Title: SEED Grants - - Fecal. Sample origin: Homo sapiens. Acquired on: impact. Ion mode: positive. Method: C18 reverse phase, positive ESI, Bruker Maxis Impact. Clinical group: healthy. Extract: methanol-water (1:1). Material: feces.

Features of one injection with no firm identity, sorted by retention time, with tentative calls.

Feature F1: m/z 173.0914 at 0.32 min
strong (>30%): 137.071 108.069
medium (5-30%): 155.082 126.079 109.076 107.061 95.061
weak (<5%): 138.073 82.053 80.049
Tentative composition C7H13N2O3+. Confidence 0.65.
Fragment ions: 155.082 C7H11N2O2+ (H2O lost); 137.071 C7H9N2O+ (2 H2O lost); 109.076 C6H9N2+ (CH2O2 + H2O lost); 107.061 C6H7N2+ (CH6O3 lost); 95.061 C5H7N2+ (C2H6O3 lost)

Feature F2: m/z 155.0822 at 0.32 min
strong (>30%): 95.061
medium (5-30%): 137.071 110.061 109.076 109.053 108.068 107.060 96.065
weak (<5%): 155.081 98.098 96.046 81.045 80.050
C7H11N2O2+; most likely C7H10N2O2 as [M+H]+. No structure assigned. Confidence 0.80.
Candidates for C7H10N2O2 [M+H]+, with the chance of each: 3-(3-methylimidazol-4-yl)propanoic acid, Cn1cncc1CCC(=O)O 15%; not listed 85%
Fragment ions: 137.071 C7H9N2O+ (H2O lost); 110.061 C6H8NO+ (CH3NO lost); 109.076 C6H9N2+ (CH2O2 lost); 107.060 C6H7N2+ (CH4O2 lost); 95.061 C5H7N2+ (C2H4O2 lost)

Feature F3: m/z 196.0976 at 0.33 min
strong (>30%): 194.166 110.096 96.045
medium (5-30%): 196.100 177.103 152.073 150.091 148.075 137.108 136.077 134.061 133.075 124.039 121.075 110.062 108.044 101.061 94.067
Tentative composition C10H14NO3+. Confidence 0.89.
Fragment ions: 196.100 C10H14NO3+ precursor; 150.091 C9H12NO+ (CH2O2 lost); 148.075 C9H10NO+ (CH4O2 lost); 136.077 C8H10NO+ (C2H4O2 lost); 134.061 C8H8NO+ (C2H6O2 lost); 124.039 C6H6NO2+ (C4H8O lost); 110.096 C7H12N+ (C3H2O3 lost); 108.044 C6H6NO+ (C4H8O2 lost); 101.061 C5H9O2+ (C5H5NO lost); 96.045 C5H6NO+ (C5H8O2 lost); 94.067 C6H8N+ (C4H6O3 lost)

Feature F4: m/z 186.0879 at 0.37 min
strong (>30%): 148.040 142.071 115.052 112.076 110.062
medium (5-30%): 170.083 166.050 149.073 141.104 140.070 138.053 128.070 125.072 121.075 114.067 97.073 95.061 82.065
Tentative composition C7H12N3O3+. This spectrum alone may not be enough to confirm it.

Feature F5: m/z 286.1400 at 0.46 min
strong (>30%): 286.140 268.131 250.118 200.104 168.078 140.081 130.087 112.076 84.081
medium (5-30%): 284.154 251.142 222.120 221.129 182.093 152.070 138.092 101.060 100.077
Ranked ion formulas (unconfirmed): C12H20N3O5+, score 0.78; C10H25NO6P+, score 0.12. If right, neutral C12H19N3O5, [M+H]+. If C12H20N3O5+: fragment formulas: 268.131 C12H18N3O4+, 250.118 C12H16N3O3+, 200.104 C8H14N3O3+, 182.093 C8H12N3O2+, 168.078 C7H10N3O2+, 152.070 C8H10NO2+, 138.092 C8H12NO+, 130.087 C6H12NO2+, 112.076 C6H10NO+, 101.060 C5H9O2+, 100.077 C5H10NO+, 84.081 C5H10N+. Neutral losses: H2O to 268.131, 2 H2O to 250.118, C6H10O4 to 140.081.

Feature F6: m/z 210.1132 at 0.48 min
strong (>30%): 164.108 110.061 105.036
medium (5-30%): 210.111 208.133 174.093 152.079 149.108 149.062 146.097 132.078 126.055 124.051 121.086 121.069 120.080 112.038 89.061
C11H16NO3+; most likely C11H15NO3 as [M+H]+. No structure assigned. Confidence 0.90.
Candidates for C11H15NO3 [M+H]+, with the chance of each: p-Lactophenetide, CCOc1ccc(NC(=O)C(C)O)cc1 35%; Tetrahydroindol 1, CC1c2c(c(C=O)cn2C)C(O)CC1O 8%; not listed 57%
Fragment ions: 210.111 C11H16NO3+ precursor; 174.093 C11H12NO+ (2 H2O lost); 164.108 C10H14NO+ (CH2O2 lost); 146.097 C10H12N+ (CH2O2 + H2O lost); 126.055 C6H8NO2+ (C5H8O lost); 121.086 C5H13O3+ (C6H3N lost); 120.080 C8H10N+ (C3H6O3 lost); 112.038 C5H6NO2+ (C6H10O lost); 110.061 C6H8NO+ (C5H8O2 lost)

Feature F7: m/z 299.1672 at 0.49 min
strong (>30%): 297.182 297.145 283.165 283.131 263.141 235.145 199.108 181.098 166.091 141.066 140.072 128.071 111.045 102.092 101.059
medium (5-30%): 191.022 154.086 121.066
No annotation.

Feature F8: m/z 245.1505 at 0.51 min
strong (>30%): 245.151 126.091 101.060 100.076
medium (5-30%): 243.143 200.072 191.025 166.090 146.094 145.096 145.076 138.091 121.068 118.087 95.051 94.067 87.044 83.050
Tentative composition C11H21N2O4+. A better scan would help confirm this. Confidence 0.82.
Fragment ions: 245.151 C11H21N2O4+ precursor; 145.096 C6H13N2O2+ (C5H8O2 lost); 145.076 C9H9N2+ (C2H12O4 lost); 138.091 C8H12NO+ (C3H9NO3 lost); 126.091 C7H12NO+ (C4H9NO3 lost); 118.087 C5H12NO2+ (C6H9NO2 lost); 101.060 C5H9O2+ (C6H12N2O2 lost); 100.076 C5H10NO+ (C6H11NO3 lost); 95.051 C6H7O+ (C5H14N2O3 lost); 87.044 C4H7O2+ (C7H14N2O2 lost); 83.050 C5H7O+ (C6H14N2O3 lost)

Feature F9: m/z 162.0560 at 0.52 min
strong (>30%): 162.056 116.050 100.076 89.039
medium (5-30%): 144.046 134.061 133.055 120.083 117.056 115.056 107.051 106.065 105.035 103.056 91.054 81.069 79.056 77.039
C9H8NO2+; most likely C9H7NO2 as [M+H]+. No structure assigned. Confidence 0.91.
Candidates for C9H7NO2 [M+H]+, with the chance of each: Quinoline-4,8-diol, Oc1ccnc2c(O)cccc12 9%; Jineol, Oc1cnc2c(O)cccc2c1 6%; not listed 85%
Fragment ions: 162.056 C9H8NO2+ precursor; 144.046 C9H6NO+ (H2O lost); 134.061 C8H8NO+ (CO lost); 116.050 C8H6N+ (CH2O2 lost); 107.051 C7H7O+ (C2HNO lost); 106.065 C7H8N+ (C2O2 lost); 105.035 C7H5O+ (C2H3NO lost); 103.056 C8H7+ (CHNO2 lost); 91.054 C7H7+ (C2HNO2 lost); 89.039 C7H5+ (C2H3NO2 lost); 79.056 C6H7+ (C3HNO2 lost); 77.039 C6H5+ (C3H3NO2 lost)

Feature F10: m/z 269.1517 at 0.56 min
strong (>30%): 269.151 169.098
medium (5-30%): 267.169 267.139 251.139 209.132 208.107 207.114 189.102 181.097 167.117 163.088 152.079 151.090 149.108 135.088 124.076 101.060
Neutral losses: C2H4O2 to 209.132.

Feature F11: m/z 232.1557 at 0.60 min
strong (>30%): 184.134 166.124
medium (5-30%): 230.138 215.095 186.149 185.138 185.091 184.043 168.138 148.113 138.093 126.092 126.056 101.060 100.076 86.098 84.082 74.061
Tentative composition C11H22NO4+. Confidence 0.68.
Fragment ions: 186.149 C10H20NO2+ (CH2O2 lost); 184.134 C10H18NO2+ (CH4O2 lost); 168.138 C10H18NO+ (CH2O2 + H2O lost); 166.124 C10H16NO+ (CH6O3 lost); 148.113 C10H14N+ (CH8O4 lost); 138.093 C8H12NO+ (C3H10O3 lost); 126.092 C7H12NO+ (C4H10O3 lost); 126.056 C6H8NO2+ (C5H14O2 lost); 101.060 C5H9O2+ (C6H13NO2 lost); 100.076 C5H10NO+ (C6H12O3 lost); 86.098 C5H12N+ (C6H10O4 lost); 84.082 C5H10N+ (C6H12O4 lost); 74.061 C3H8NO+ (C8H14O3 lost)

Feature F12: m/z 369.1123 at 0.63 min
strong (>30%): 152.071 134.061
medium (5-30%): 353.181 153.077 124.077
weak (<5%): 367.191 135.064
Tentative composition C16H21N2O6S+. Confidence 0.57.
Fragment ions: 152.071 C8H10NO2+; 134.061 C8H8NO+; 124.077 C7H10NO+

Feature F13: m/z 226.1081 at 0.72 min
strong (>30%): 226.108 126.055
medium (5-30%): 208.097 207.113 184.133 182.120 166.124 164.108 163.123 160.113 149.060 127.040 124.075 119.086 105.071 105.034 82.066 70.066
C11H16NO4+; most likely C11H15NO4 as [M+H]+. No structure assigned. Confidence 0.72.
Fragment ions: 226.108 C11H16NO4+ precursor; 208.097 C11H14NO3+ (H2O lost); 164.108 C10H14NO+ (CH2O3 lost); 149.060 C9H9O2+ (C2H7NO2 lost); 127.040 C6H7O3+ (C5H9NO lost); 126.055 C6H8NO2+ (C5H8O2 lost); 124.075 C7H10NO+ (C4H6O3 lost); 119.086 C9H11+ (C2H5NO4 lost); 105.071 C8H9+ (C3H7NO4 lost); 105.034 C7H5O+ (C4H11NO3 lost); 82.066 C5H8N+ (C6H8O4 lost); 70.066 C4H8N+ (C7H8O4 lost)

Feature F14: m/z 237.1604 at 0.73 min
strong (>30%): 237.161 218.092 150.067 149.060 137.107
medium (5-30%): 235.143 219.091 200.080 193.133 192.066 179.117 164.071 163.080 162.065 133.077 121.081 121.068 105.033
Tentative composition C13H21N2O2+. This spectrum alone may not be enough to confirm it. Confidence 0.66.
Fragment ions: 237.161 C13H21N2O2+ precursor; 193.133 C11H17N2O+ (C2H4O lost); 179.117 C10H15N2O+ (C3H6O lost); 164.071 C9H10NO2+ (C4H11N lost); 149.060 C9H9O2+ (C4H12N2 lost); 137.107 C8H13N2+ (C5H8O2 lost); 133.077 C8H9N2+ (C5H12O2 lost); 105.033 C7H5O+ (C6H16N2O lost)

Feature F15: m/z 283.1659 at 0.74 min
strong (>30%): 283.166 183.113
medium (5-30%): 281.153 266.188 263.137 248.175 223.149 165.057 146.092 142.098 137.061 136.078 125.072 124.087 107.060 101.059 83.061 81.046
Ranked ion formulas (unconfirmed): C14H23N2O4+, score 0.72. If right, neutral C14H22N2O4, [M+H]+. If C14H23N2O4+: peaks explained: 183.113 C9H15N2O2+, 137.061 C8H9O2+, 136.078 C8H10NO+, 125.072 C6H9N2O+, 107.060 C6H7N2+, 101.059 C5H9O2+, 83.061 C4H7N2+, 81.046 C4H5N2+.

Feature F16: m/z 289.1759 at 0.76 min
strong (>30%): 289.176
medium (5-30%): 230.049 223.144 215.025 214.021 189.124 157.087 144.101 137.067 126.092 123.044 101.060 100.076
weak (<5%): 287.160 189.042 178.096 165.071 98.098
By mass alone: 98.098 C6H12N+.

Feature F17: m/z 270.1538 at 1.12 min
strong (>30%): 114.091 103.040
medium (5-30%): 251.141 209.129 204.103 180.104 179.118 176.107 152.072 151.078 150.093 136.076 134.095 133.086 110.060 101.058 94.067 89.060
Ranked ion formulas (unconfirmed): C10H24NO7+, score 0.24. By mass alone: 89.060 C4H9O2+.

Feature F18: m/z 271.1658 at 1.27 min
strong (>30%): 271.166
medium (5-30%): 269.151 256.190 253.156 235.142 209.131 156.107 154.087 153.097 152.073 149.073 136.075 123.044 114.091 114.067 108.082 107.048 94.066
Neutral losses: H2O to 253.156. By mass alone: 108.082 C7H10N+, 94.066 C6H8N+.

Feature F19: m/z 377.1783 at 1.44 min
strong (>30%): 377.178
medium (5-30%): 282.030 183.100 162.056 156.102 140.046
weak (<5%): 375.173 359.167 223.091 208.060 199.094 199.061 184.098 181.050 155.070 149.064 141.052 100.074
Neutral losses: H2O to 359.167.

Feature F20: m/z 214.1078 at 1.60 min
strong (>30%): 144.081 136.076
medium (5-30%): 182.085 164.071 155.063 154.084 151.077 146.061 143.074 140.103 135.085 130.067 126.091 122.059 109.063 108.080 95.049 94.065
Tentative composition C10H16NO4+. Confidence 0.80.
Fragment ions: 164.071 C9H10NO2+ (CH6O2 lost); 151.077 C9H11O2+ (CH5NO2 lost); 146.061 C9H8NO+ (CH8O3 lost); 136.076 C8H10NO+ (C2H6O3 lost); 130.067 C9H8N+ (CH8O4 lost); 126.091 C7H12NO+ (C3H4O3 lost); 122.059 C7H8NO+ (C3H8O3 lost); 108.080 C7H10N+ (C3H6O4 lost); 95.049 C6H7O+ (C4H9NO3 lost); 94.065 C6H8N+ (C4H8O4 lost)

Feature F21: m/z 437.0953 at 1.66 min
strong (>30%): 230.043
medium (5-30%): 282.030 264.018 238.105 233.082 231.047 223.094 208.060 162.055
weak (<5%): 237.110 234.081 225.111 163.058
Tentative composition C20H18N2NaO8+. Confidence 0.87.
Fragment ions: 233.082 C13H13O4+; 230.043 C10H9NNaO4+; 162.055 C9H8NO2+

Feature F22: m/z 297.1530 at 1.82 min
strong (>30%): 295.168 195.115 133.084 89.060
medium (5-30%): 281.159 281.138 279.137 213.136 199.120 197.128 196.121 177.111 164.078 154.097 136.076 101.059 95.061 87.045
By mass alone: 89.060 C4H9O2+, 87.045 C4H7O2+.

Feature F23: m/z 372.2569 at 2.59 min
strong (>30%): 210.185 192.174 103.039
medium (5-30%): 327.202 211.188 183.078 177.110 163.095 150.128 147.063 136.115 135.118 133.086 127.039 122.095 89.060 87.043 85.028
By mass alone: 135.118 C10H15+, 103.039 C4H7O3+, 89.060 C4H9O2+, 87.043 C4H7O2+.

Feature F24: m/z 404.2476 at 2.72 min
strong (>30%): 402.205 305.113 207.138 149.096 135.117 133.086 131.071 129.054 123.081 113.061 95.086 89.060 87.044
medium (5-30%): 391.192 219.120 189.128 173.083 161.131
Ranked ion formulas (unconfirmed): C20H38NO5S+, score 0.42. By mass alone: 95.086 C7H11+, 89.060 C4H9O2+, 87.044 C4H7O2+.

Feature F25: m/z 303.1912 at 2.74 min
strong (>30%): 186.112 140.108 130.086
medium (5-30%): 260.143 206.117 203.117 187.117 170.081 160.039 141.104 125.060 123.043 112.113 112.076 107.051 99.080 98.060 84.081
Ranked ion formulas (unconfirmed): C14H27N2O5+, score 0.38. By mass alone: 141.104 C7H13N2O+, 112.113 C7H14N+, 84.081 C5H10N+.
